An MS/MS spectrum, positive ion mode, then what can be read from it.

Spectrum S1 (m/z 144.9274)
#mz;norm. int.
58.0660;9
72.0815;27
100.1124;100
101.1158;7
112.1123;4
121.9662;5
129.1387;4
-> No confident match or formula. The spectrum may be mixed. Eluted at 80 s. Collision energy 30.

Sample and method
Sample origin: Mus musculus gut microbiota
Instrument: Thermo Q Exactive Orbitrap
Method: HILIC positive mode
Treatment: 13C-inulin
Dose: 4 g/L
Time: 24 h
Material: culture medium of fecal microbiota
Run details: matrix: Media
Dataset: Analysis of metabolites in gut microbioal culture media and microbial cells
